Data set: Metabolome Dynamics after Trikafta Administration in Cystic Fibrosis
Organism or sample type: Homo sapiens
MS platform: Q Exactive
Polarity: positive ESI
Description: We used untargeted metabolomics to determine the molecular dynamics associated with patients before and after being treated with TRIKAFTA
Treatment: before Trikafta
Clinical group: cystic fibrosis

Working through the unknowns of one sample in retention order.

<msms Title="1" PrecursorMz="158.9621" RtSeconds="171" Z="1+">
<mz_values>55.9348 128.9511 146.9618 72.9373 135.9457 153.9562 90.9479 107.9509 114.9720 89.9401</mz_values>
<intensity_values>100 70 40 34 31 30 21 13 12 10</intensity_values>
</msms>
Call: Reads as inorganic or metal-containing ion.

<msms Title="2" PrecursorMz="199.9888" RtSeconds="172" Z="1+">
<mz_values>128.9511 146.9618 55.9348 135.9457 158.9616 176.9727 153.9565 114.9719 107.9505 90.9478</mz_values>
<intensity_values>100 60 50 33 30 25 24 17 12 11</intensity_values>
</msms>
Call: Reads as inorganic or metal-containing ion.

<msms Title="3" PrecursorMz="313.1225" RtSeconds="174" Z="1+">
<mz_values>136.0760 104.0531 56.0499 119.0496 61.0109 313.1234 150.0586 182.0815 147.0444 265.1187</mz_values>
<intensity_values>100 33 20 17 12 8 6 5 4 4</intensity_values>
<ann>"C8H10NO+" "C4H10NS+" "C3H6N+" "C8H7O+" "C2H5S+" "C14H21N2O4S+ precursor" "C5H12NO2S+" "C9H12NO3+" "" ""</ann>
</msms>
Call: [M+H]+ of C14H20N2O4S; probably Methionyl-tyrosine, CSCCC(N)C(=O)NC(Cc1ccc(O)cc1)C(=O)O or a near isomer. Likely class: Carboxylic acids and derivatives.
Candidates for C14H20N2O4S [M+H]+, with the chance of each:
- Methionyl-tyrosine, CSCCC(N)C(=O)NC(Cc1ccc(O)cc1)C(=O)O, p=0.74
- Tyr-Met, CSCCC(NC(=O)C(N)Cc1ccc(O)cc1)C(=O)O, p=0.03
- none of these, p=0.23

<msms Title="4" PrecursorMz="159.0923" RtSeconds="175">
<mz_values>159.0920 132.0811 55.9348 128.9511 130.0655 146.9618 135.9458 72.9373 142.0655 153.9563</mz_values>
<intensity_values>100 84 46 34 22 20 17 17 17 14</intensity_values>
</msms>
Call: The ion is C10H11N2+.

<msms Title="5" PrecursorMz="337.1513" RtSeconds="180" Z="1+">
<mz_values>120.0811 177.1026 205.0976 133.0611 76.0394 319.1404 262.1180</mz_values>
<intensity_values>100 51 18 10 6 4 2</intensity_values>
<ann>"C8H10N+" "C10H13N2O+" "C11H13N2O2+" "C4H9N2O3+" "C2H6NO2+" "" ""</ann>
</msms>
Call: Tentatively NCC(=O)NC(Cc1ccccc1)C(=O)NCC(=O)NCC(=O)O or a related isomer (C15H20N4O5, [M+H]+). Likely class: Polypeptides.
Candidates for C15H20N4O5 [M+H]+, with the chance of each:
- NCC(=O)NC(Cc1ccccc1)C(=O)NCC(=O)NCC(=O)O, p=0.68
- none of these, p=0.32

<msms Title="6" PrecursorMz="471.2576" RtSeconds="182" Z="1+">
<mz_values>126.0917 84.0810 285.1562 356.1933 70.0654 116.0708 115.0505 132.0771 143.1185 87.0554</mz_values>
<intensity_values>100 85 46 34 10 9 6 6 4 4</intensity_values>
<ann>"C7H12NO+" "C5H10N+" "C12H21N4O4+" "C15H26N5O5+" "C4H8N+" "C5H10NO2+" "C4H7N2O2+" "C4H10N3O2+" "" ""</ann>
</msms>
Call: Likely formula C20H34N6O7 ([M+H]+, ion C20H35N6O7+). Likely class: Polypeptides.

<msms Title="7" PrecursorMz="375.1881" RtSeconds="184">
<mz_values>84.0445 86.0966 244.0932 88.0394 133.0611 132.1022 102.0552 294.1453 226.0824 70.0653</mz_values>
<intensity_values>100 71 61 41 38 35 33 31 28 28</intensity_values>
<ann>"C4H6NO+" "C5H12N+" "C9H14N3O5+" "C3H6NO2+" "C4H9N2O3+" "C6H14NO2+" "C4H8NO2+" "C14H20N3O4+" "C9H12N3O4+" "C4H8N+"</ann>
</msms>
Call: Tentatively Asn-Glu-Ile, CCC(C)C(NC(=O)C(CCC(=O)O)NC(=O)C(N)CC(N)=O)C(=O)O or a related isomer (C15H26N4O7, [M+H]+). Likely class: Polypeptides.
Candidates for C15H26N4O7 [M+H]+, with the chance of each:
- Asn-Glu-Ile, CCC(C)C(NC(=O)C(CCC(=O)O)NC(=O)C(N)CC(N)=O)C(=O)O, p=0.34
- Asn-Glu-Leu, CC(C)CC(NC(=O)C(CCC(=O)O)NC(=O)C(N)CC(N)=O)C(=O)O, p=0.03
- none of these, p=0.63

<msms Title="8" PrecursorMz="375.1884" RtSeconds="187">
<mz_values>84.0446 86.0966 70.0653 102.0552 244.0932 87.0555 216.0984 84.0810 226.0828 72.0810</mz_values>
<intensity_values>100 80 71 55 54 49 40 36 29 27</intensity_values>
<ann>"C4H6NO+" "C5H12N+" "C4H8N+" "C4H8NO2+" "C9H14N3O5+" "C3H7N2O+" "C8H14N3O4+" "C5H10N+" "C9H12N3O4+" "C4H10N+"</ann>
</msms>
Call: Tentatively Asn-Glu-Ile, CCC(C)C(NC(=O)C(CCC(=O)O)NC(=O)C(N)CC(N)=O)C(=O)O or a related isomer (C15H26N4O7, [M+H]+). Likely class: Polypeptides.
Candidates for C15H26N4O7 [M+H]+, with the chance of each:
- Asn-Glu-Ile, CCC(C)C(NC(=O)C(CCC(=O)O)NC(=O)C(N)CC(N)=O)C(=O)O, p=0.34
- Asn-Glu-Leu, CC(C)CC(NC(=O)C(CCC(=O)O)NC(=O)C(N)CC(N)=O)C(=O)O, p=0.03
- none of these, p=0.63

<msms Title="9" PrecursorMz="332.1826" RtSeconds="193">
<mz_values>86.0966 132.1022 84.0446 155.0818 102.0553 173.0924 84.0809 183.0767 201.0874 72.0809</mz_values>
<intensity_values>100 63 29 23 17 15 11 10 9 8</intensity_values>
<ann>"C5H12N+" "C6H14NO2+" "C4H6NO+" "C7H11N2O2+" "C4H8NO2+" "C7H13N2O3+" "C5H10N+" "C8H11N2O3+" "C8H13N2O4+" "C4H10N+"</ann>
</msms>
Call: Tentatively Ala-Glu-Ile, CCC(C)C(NC(=O)C(CCC(=O)O)NC(=O)C(C)N)C(=O)O or a related isomer (C14H25N3O6, [M+H]+).
Candidates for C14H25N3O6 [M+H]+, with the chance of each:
- Glu-Ala-Ile, CCC(C)C(NC(=O)C(C)NC(=O)C(N)CCC(=O)O)C(=O)O, p=0.06
- Ala-Glu-Ile, CCC(C)C(NC(=O)C(CCC(=O)O)NC(=O)C(C)N)C(=O)O, p=0.05
- none of these, p=0.89

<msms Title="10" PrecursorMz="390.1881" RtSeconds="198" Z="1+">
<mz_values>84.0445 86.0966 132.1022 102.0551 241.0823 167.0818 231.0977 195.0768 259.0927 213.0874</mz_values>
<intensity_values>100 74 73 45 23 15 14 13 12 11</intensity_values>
<ann>"C4H6NO+" "C5H12N+" "C6H14NO2+" "C4H8NO2+" "C10H13N2O5+" "C8H11N2O2+" "C9H15N2O5+" "C9H11N2O3+" "C10H15N2O6+" "C9H13N2O4+"</ann>
</msms>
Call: Tentatively Glu-Glu-Leu, CC(C)CC(NC(=O)C(CCC(=O)O)NC(=O)C(N)CCC(=O)O)C(=O)O or a related isomer (C16H27N3O8, [M+H]+). Likely class: Polypeptides.
Candidates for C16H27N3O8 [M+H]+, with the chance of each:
- Glu-Glu-Leu, CC(C)CC(NC(=O)C(CCC(=O)O)NC(=O)C(N)CCC(=O)O)C(=O)O, p=0.34
- Glu-Glu-Ile, CCC(C)C(NC(=O)C(CCC(=O)O)NC(=O)C(N)CCC(=O)O)C(=O)O, p=0.10
- none of these, p=0.56

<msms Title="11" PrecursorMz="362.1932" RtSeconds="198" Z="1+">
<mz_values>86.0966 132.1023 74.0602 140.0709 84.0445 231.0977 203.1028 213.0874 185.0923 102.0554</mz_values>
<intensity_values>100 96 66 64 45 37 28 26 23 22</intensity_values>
<ann>"C5H12N+" "C6H14NO2+" "C3H8NO+" "C7H10NO2+" "C4H6NO+" "C9H15N2O5+" "C8H15N2O4+" "C9H13N2O4+" "C8H13N2O3+" "C4H8NO2+"</ann>
</msms>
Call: Tentatively Thr-Glu-Ile, CCC(C)C(NC(=O)C(CCC(=O)O)NC(=O)C(N)C(C)O)C(=O)O or a related isomer (C15H27N3O7, [M+H]+). Likely class: Polypeptides.
Candidates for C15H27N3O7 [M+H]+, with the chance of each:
- Thr-Glu-Leu, CC(C)CC(NC(=O)C(CCC(=O)O)NC(=O)C(N)C(C)O)C(=O)O, p=0.25
- Thr-Glu-Ile, CCC(C)C(NC(=O)C(CCC(=O)O)NC(=O)C(N)C(C)O)C(=O)O, p=0.09
- none of these, p=0.66

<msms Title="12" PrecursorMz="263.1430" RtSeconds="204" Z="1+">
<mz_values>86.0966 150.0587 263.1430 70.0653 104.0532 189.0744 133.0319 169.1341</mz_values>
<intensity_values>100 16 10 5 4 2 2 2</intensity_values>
<ann>"C5H12N+" "C5H12NO2S+" "C11H23N2O3S+ precursor" "C4H8N+" "C4H10NS+" "" "" ""</ann>
</msms>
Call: Likely formula C11H22N2O3S ([M+H]+, ion C11H23N2O3S+). Likely class: Carboxylic acids and derivatives.
Candidates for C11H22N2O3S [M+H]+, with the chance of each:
- Leu-met, CSCCC(NC(=O)C(N)CC(C)C)C(=O)O, p=0.17
- H-Ile-Met-OH, CCC(C)C(N)C(=O)NC(CCSC)C(=O)O, p=0.07
- none of these, p=0.76

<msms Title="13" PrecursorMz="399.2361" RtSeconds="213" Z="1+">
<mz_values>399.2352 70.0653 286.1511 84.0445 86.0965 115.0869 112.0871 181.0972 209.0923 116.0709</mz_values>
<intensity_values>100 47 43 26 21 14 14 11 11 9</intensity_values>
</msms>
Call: Probably not a sample metabolite as such: magnesium adduct ion, MgC18H35N2O6+.

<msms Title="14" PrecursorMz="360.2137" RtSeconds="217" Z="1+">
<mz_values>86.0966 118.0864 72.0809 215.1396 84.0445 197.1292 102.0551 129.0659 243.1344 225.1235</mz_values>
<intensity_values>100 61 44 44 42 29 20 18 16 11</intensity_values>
<ann>"C5H12N+" "C5H12NO2+" "C4H10N+" "C10H19N2O3+" "C4H6NO+" "C10H17N2O2+" "C4H8NO2+" "C5H9N2O2+" "C11H19N2O4+" "C11H17N2O3+"</ann>
</msms>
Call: Tentatively Glu-Ile-Val, CCC(C)C(NC(=O)C(N)CCC(=O)O)C(=O)NC(C(=O)O)C(C)C or a related isomer (C16H29N3O6, [M+H]+). Likely class: Polypeptides.
Candidates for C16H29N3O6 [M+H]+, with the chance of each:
- Glu-Ile-Val, CCC(C)C(NC(=O)C(N)CCC(=O)O)C(=O)NC(C(=O)O)C(C)C, p=0.34
- Glu-Leu-Val, CC(C)CC(NC(=O)C(N)CCC(=O)O)C(=O)NC(C(=O)O)C(C)C, p=0.09
- none of these, p=0.57

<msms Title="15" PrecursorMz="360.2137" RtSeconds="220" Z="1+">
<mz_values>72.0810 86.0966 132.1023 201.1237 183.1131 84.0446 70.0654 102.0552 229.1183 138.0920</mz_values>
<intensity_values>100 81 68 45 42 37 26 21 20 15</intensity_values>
<ann>"C4H10N+" "C5H12N+" "C6H14NO2+" "C9H17N2O3+" "C9H15N2O2+" "C4H6NO+" "C4H8N+" "C4H8NO2+" "C10H17N2O4+" "C8H12NO+"</ann>
</msms>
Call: Tentatively Glu-Val-Leu, CC(C)CC(NC(=O)C(NC(=O)C(N)CCC(=O)O)C(C)C)C(=O)O or a related isomer (C16H29N3O6, [M+H]+). Likely class: Polypeptides.
Candidates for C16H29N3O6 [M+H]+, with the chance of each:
- Glu-Val-Ile, CCC(C)C(NC(=O)C(NC(=O)C(N)CCC(=O)O)C(C)C)C(=O)O, p=0.30
- Glu-Val-Leu, CC(C)CC(NC(=O)C(NC(=O)C(N)CCC(=O)O)C(C)C)C(=O)O, p=0.10
- none of these, p=0.60

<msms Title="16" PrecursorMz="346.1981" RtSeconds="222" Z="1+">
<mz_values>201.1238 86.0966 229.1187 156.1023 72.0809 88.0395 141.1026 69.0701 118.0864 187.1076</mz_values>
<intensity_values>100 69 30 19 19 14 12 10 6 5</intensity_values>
<ann>"C9H17N2O3+" "C5H12N+" "C10H17N2O4+" "C8H14NO2+" "C4H10N+" "C3H6NO2+" "C7H13N2O+" "C5H9+" "C5H12NO2+" "C8H15N2O3+"</ann>
</msms>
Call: Tentatively Asp-Leu-Val, CC(C)CC(NC(=O)C(N)CC(=O)O)C(=O)NC(C(=O)O)C(C)C or a related isomer (C15H27N3O6, [M+H]+).
Candidates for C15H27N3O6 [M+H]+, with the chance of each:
- Asp-Leu-Val, CC(C)CC(NC(=O)C(N)CC(=O)O)C(=O)NC(C(=O)O)C(C)C, p=0.08
- Asp-Ile-Val, CCC(C)C(NC(=O)C(N)CC(=O)O)C(=O)NC(C(=O)O)C(C)C, p=0.07
- none of these, p=0.85

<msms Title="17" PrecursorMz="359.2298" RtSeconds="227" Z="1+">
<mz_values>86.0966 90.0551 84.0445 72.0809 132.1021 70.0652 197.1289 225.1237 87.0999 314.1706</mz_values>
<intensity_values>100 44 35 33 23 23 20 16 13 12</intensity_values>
<ann>"C5H12N+" "C3H8NO2+" "C4H6NO+" "C4H10N+" "C6H14NO2+" "C4H8N+" "C10H17N2O2+" "C11H17N2O3+" "" "C14H24N3O5+"</ann>
</msms>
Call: Tentative composition C16H31N4O5+.

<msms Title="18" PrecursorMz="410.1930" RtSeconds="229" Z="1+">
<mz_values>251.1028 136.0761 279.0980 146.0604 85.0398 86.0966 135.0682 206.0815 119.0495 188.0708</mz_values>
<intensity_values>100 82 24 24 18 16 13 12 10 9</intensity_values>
<ann>"C12H15N2O4+" "C8H10NO+" "C13H15N2O5+" "C9H8NO+" "C3H5N2O+" "C5H12N+" "C8H9NO+•" "C11H12NO3+" "C8H7O+" "C11H10NO2+"</ann>
</msms>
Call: Tentatively Asp-Tyr-Ile, CCC(C)C(NC(=O)C(Cc1ccc(O)cc1)NC(=O)C(N)CC(=O)O)C(=O)O or a related isomer (C19H27N3O7, [M+H]+). Likely class: Polypeptides.
Candidates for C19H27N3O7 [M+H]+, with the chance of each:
- Asp-Tyr-Leu, CC(C)CC(NC(=O)C(Cc1ccc(O)cc1)NC(=O)C(N)CC(=O)O)C(=O)O, p=0.27
- Asp-Tyr-Ile, CCC(C)C(NC(=O)C(Cc1ccc(O)cc1)NC(=O)C(N)CC(=O)O)C(=O)O, p=0.17
- none of these, p=0.56

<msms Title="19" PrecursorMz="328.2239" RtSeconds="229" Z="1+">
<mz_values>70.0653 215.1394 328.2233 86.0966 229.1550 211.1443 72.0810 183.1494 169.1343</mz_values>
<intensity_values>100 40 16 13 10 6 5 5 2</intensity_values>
<ann>"C4H8N+" "C10H19N2O3+" "C16H30N3O4+ precursor" "C5H12N+" "C11H21N2O3+" "C11H19N2O2+" "C4H10N+" "C10H19N2O+" ""</ann>
</msms>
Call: Tentatively CCC(C)C(NC(=O)C1CCCN1C(=O)C(N)C(C)C)C(=O)O or a related isomer (C16H29N3O4, [M+H]+).
Candidates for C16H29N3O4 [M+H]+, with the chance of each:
- Ile-Pro-Val, CCC(C)C(N)C(=O)N1CCCC1C(=O)NC(C(=O)O)C(C)C, p=0.28
- Leu-Pro-Val, CC(C)CC(N)C(=O)N1CCCC1C(=O)NC(C(=O)O)C(C)C, p=0.10
- CCC(C)C(NC(=O)C1CCCN1C(=O)C(N)C(C)C)C(=O)O, p=0.03
- none of these, p=0.59

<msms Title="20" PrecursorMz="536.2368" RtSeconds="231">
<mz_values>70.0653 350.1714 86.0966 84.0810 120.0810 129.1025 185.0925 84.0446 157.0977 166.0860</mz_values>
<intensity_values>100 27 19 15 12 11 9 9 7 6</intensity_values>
<ann>"C4H8N+" "C17H24N3O5+" "C5H12N+" "C5H10N+" "C8H10N+" "C6H13N2O+" "C8H13N2O3+" "C4H6NO+" "C7H13N2O2+" "C9H12NO2+"</ann>
</msms>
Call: Likely formula C21H37N5O9S ([M+H]+, ion C21H38N5O9S+). Likely class: Carboxylic acids and derivatives. A better scan would help confirm this.
Candidates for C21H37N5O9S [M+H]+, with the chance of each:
- CSCCC(NC(=O)C(C)NC(=O)C(N)C(C)O)C(=O)NC(CC(=O)O)C(=O)NC(C(=O)O)C(C)C (in silico), p=0.12
- none of these, p=0.88

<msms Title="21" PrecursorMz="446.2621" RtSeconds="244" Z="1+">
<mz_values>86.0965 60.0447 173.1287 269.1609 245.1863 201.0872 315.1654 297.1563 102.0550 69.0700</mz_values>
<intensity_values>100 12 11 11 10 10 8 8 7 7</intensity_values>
<ann>"C5H12N+" "C2H6NO+" "C8H17N2O2+" "" "C12H25N2O3+" "C8H13N2O4+" "" "C13H21N4O4+" "C4H8NO2+" "C5H9+"</ann>
</msms>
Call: Likely formula C19H35N5O7 ([M+H]+, ion C19H36N5O7+). Likely class: Polypeptides.

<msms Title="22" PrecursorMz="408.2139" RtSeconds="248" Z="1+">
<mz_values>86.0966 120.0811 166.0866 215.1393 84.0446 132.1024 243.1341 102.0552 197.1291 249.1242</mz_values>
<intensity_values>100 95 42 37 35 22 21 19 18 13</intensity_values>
<ann>"C5H12N+" "C8H10N+" "C9H12NO2+" "C10H19N2O3+" "C4H6NO+" "C6H14NO2+" "C11H19N2O4+" "C4H8NO2+" "C10H17N2O2+" "C13H17N2O3+"</ann>
</msms>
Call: Tentatively Glu-Ile-Phe, CCC(C)C(NC(=O)C(N)CCC(=O)O)C(=O)NC(Cc1ccccc1)C(=O)O or a related isomer (C20H29N3O6, [M+H]+). Likely class: Polypeptides.
Candidates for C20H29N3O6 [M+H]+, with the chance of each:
- Glu-Leu-Phe, CC(C)CC(NC(=O)C(N)CCC(=O)O)C(=O)NC(Cc1ccccc1)C(=O)O, p=0.30
- Glu-Ile-Phe, CCC(C)C(NC(=O)C(N)CCC(=O)O)C(=O)NC(Cc1ccccc1)C(=O)O, p=0.28
- none of these, p=0.42

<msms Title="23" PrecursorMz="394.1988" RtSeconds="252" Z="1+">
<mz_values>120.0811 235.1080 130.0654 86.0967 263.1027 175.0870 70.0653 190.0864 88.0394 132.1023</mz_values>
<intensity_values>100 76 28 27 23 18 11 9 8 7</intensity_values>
<ann>"C8H10N+" "C12H15N2O3+" "C9H8N+" "C5H12N+" "C13H15N2O4+" "C10H11N2O+" "C4H8N+" "C11H12NO2+" "C3H6NO2+" "C6H14NO2+"</ann>
</msms>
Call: Likely formula C19H27N3O6 ([M+H]+, ion C19H28N3O6+). Likely class: Polypeptides.
Candidates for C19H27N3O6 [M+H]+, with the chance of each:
- Asp-Phe-Leu, CC(C)CC(NC(=O)C(Cc1ccccc1)NC(=O)C(N)CC(=O)O)C(=O)O, p=0.30
- Asp-Phe-Ile, CCC(C)C(NC(=O)C(Cc1ccccc1)NC(=O)C(N)CC(=O)O)C(=O)O, p=0.18
- none of these, p=0.52

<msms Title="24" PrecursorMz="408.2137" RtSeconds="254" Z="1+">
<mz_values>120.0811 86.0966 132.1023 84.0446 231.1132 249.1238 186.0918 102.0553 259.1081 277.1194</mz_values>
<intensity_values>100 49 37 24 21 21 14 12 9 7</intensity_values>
<ann>"C8H10N+" "C5H12N+" "C6H14NO2+" "C4H6NO+" "C13H15N2O2+" "C13H17N2O3+" "C12H12NO+" "C4H8NO2+" "C14H15N2O3+" "C14H17N2O4+"</ann>
</msms>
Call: Tentatively Glu-Ile-Phe, CCC(C)C(NC(=O)C(N)CCC(=O)O)C(=O)NC(Cc1ccccc1)C(=O)O or a related isomer (C20H29N3O6, [M+H]+). Likely class: Polypeptides.
Candidates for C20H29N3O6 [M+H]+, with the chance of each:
- Glu-Phe-Ile, CCC(C)C(NC(=O)C(Cc1ccccc1)NC(=O)C(N)CCC(=O)O)C(=O)O, p=0.10
- Glu-Ile-Phe, CCC(C)C(NC(=O)C(N)CCC(=O)O)C(=O)NC(Cc1ccccc1)C(=O)O, p=0.07
- none of these, p=0.83

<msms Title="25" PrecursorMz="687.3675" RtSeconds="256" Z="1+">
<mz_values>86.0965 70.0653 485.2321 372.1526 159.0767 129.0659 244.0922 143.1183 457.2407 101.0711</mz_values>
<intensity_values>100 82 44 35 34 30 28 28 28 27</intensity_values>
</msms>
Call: By mass alone: 159.0767 C6H11N2O3+, 143.1183 C7H15N2O+, 129.0659 C5H9N2O2+, 101.0711 C4H9N2O+, 86.0965 C5H12N+, 70.0653 C4H8N+. Often a marker: 86.0965 (leucine or isoleucine immonium), 70.0653 (proline immonium); isomers are possible.

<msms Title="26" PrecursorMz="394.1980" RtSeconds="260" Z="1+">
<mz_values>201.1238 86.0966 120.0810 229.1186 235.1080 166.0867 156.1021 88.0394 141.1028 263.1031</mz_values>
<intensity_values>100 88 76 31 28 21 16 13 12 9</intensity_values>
<ann>"C9H17N2O3+" "C5H12N+" "C8H10N+" "C10H17N2O4+" "C12H15N2O3+" "C9H12NO2+" "C8H14NO2+" "C3H6NO2+" "C7H13N2O+" "C13H15N2O4+"</ann>
</msms>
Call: Tentatively Asp-Ile-Phe, CCC(C)C(NC(=O)C(N)CC(=O)O)C(=O)NC(Cc1ccccc1)C(=O)O or a related isomer (C19H27N3O6, [M+H]+). Likely class: Polypeptides.
Candidates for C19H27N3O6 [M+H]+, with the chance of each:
- Asp-Ile-Phe, CCC(C)C(NC(=O)C(N)CC(=O)O)C(=O)NC(Cc1ccccc1)C(=O)O, p=0.50
- Asp-Leu-Phe, CC(C)CC(NC(=O)C(N)CC(=O)O)C(=O)NC(Cc1ccccc1)C(=O)O, p=0.07
- none of these, p=0.43

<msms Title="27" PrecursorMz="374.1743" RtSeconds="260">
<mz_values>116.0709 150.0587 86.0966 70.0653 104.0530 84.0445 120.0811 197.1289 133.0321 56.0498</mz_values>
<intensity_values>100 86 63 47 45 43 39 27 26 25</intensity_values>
<ann>"C5H10NO2+" "C5H12NO2S+" "C5H12N+" "C4H8N+" "C4H10NS+" "C4H6NO+" "C8H10N+" "C10H17N2O2+" "C5H9O2S+" "C3H6N+"</ann>
</msms>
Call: Tentative composition C16H28N3O5S+. A better scan would help confirm this.

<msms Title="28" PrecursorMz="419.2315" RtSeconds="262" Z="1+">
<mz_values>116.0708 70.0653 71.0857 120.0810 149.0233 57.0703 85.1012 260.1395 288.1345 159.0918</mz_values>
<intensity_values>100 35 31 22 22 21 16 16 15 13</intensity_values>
<ann>"C5H10NO2+" "C4H8N+" "C5H11+" "C8H10N+" "C8H5O3+" "C4H9+" "C6H13+" "C14H18N3O2+" "C15H18N3O3+" "C10H11N2+"</ann>
</msms>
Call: Likely formula C21H30N4O5 ([M+H]+, ion C21H31N4O5+). A better scan would help confirm this.

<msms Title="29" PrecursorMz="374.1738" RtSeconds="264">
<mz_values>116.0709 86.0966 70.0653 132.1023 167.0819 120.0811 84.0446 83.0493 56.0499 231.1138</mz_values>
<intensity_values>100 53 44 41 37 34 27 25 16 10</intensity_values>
<ann>"C5H10NO2+" "C5H12N+" "C4H8N+" "C6H14NO2+" "C8H11N2O2+" "C8H10N+" "C4H6NO+" "C5H7O+" "C3H6N+" "C13H15N2O2+"</ann>
</msms>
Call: Tentative composition C19H24N3O5+. A better scan would help confirm this.
Candidates, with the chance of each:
- O=C1CCC(C(=O)NC(Cc2ccccc2)C(=O)N2CCCC2C(=O)O)N1 as [M+H]+, p=0.43
- Glu-Phe-Pro, NC(CCC(=O)O)C(=O)NC(Cc1ccccc1)C(=O)N1CCCC1C(=O)O as [M+H-H2O]+, p=0.05
- none of these, p=0.52

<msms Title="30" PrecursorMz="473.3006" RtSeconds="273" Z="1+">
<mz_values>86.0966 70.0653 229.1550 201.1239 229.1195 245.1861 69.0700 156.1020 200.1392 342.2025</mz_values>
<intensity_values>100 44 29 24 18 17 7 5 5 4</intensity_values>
<ann>"C5H12N+" "C4H8N+" "C11H21N2O3+" "C9H17N2O3+" "C10H17N2O4+" "C12H25N2O3+" "C5H9+" "C8H14NO2+" "C9H18N3O2+" "C16H28N3O5+"</ann>
</msms>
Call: Tentative composition C22H41N4O7+. A better scan would help confirm this.

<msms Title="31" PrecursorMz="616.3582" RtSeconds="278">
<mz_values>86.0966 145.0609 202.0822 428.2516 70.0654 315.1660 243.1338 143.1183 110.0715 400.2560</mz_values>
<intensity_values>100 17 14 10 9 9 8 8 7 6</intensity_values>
<ann>"C5H12N+" "C5H9N2O3+" "C7H12N3O4+" "" "C4H8N+" "" "C11H19N2O4+" "C7H15N2O+" "C5H8N3+" ""</ann>
</msms>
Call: Likely formula C28H49N5O10 ([M+H]+, ion C28H50N5O10+). A better scan would help confirm this.

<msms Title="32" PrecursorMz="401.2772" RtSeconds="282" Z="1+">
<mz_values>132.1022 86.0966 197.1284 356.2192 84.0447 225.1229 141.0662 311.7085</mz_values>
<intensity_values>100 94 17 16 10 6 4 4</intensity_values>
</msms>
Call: Losses from the precursor: C2H7N to 356.2192. Ranked ion formulas (unconfirmed): C19H37N4O5+ 0.66. If right, neutral C19H36N4O5, [M+H]+. Under C19H37N4O5+: assigned ions: 356.2192 C17H30N3O5+, 225.1229 C11H17N2O3+, 197.1284 C10H17N2O2+, 132.1022 C6H14NO2+, 86.0966 C5H12N+, 84.0447 C4H6NO+.

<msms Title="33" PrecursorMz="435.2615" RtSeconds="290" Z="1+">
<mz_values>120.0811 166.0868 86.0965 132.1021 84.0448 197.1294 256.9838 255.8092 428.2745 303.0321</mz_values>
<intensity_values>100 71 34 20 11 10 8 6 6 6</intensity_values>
<ann>"C8H10N+" "C9H12NO2+" "C5H12N+" "C6H14NO2+" "C4H6NO+" "C10H17N2O2+" "" "" "" ""</ann>
</msms>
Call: Likely formula C22H34N4O5 ([M+H]+, ion C22H35N4O5+). Likely class: Polypeptides.

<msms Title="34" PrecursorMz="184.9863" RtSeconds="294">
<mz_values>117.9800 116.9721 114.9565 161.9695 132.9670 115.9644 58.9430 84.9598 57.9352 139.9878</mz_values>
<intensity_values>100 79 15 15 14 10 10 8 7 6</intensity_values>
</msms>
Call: Reads as inorganic or metal-containing ion.
